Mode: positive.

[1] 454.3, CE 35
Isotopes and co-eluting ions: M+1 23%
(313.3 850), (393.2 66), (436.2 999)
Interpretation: Ion formula probably C21H45NO7P+. This scan alone may not settle the call. Observed at 41.5 min.

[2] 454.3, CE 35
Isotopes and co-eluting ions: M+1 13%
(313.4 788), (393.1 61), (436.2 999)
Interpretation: Ion formula probably C21H45NO7P+. This scan alone may not settle the call. Observed at 41.5 min.

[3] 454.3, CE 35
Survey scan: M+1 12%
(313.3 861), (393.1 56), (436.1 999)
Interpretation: Ion formula probably C21H45NO7P+. This scan alone may not settle the call. Observed at 41.6 min.

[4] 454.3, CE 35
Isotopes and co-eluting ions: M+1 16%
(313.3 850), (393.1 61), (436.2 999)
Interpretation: Ion formula probably C21H45NO7P+. This scan alone may not settle the call. Observed at 41.6 min.

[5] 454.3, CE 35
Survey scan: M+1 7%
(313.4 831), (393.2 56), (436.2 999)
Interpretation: Ion formula probably C21H45NO7P+. This scan alone may not settle the call. Observed at 41.6 min.

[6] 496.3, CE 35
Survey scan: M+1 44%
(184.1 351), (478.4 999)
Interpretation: Ion formula probably C24H51NO7P+. Observed at 41.9 min.

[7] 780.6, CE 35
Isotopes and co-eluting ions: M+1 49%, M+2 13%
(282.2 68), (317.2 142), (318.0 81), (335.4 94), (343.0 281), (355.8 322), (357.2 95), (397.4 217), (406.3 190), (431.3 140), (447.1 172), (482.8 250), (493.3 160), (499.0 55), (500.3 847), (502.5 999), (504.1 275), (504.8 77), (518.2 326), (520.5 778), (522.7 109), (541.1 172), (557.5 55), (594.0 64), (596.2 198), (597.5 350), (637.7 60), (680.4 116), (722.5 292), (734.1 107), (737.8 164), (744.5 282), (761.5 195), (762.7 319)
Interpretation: A weak lead: PC 36:5, C44H79NO8P, [M]+. Observed at 50.5 min.

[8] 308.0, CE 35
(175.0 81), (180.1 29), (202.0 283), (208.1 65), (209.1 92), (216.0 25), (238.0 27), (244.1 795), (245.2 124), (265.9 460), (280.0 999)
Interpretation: Likely inorganic or metal-containing ion. This scan alone may not settle the call. Observed at 55.1 min.

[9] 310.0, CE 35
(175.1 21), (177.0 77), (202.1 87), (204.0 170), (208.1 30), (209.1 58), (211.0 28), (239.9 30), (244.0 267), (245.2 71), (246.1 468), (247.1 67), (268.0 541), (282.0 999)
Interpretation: Likely inorganic or metal-containing ion. This scan alone may not settle the call. Observed at 55.1 min.

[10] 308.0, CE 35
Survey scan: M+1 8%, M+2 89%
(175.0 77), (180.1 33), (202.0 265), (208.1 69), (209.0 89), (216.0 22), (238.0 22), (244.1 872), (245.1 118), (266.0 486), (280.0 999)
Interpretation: Likely inorganic or metal-containing ion. This scan alone may not settle the call. Observed at 55.1 min.

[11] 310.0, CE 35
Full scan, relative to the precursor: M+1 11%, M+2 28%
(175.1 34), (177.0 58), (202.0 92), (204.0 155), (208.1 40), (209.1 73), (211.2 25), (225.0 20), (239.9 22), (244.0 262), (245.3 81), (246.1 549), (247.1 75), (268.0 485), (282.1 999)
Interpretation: Likely inorganic or metal-containing ion. This scan alone may not settle the call. Observed at 55.1 min.

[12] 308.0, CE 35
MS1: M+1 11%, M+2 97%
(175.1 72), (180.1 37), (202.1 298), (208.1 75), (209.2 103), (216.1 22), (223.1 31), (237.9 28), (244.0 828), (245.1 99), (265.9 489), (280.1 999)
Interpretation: Likely inorganic or metal-containing ion. This scan alone may not settle the call. Observed at 55.1 min.

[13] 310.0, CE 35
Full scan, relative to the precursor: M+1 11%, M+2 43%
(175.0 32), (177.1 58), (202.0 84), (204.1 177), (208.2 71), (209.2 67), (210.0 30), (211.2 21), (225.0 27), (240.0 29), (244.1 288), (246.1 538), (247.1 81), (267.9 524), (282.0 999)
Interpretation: Likely inorganic or metal-containing ion. This scan alone may not settle the call. Observed at 55.1 min.

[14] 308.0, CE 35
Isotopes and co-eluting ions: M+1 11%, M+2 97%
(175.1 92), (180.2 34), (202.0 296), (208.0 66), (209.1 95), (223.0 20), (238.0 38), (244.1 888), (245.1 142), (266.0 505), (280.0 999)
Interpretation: Likely inorganic or metal-containing ion. Observed at 55.1 min.

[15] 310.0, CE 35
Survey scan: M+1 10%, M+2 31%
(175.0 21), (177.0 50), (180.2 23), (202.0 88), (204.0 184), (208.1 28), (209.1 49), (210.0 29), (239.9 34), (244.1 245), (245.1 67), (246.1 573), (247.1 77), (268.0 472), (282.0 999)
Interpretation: Likely inorganic or metal-containing ion. This scan alone may not settle the call. Observed at 55.1 min.

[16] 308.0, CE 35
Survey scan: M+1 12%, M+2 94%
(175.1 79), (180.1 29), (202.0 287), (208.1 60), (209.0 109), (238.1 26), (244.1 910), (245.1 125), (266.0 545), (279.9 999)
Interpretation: Likely inorganic or metal-containing ion. This scan alone may not settle the call. Observed at 55.2 min.

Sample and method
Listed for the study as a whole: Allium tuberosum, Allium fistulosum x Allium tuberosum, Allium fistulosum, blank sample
Mass spectrometer: LTQ-FT (Thermo Fisher Scientific)
This injection: tissue: leaf; cultivar: Nissatonegi; organism: Allium fistulosum
Study: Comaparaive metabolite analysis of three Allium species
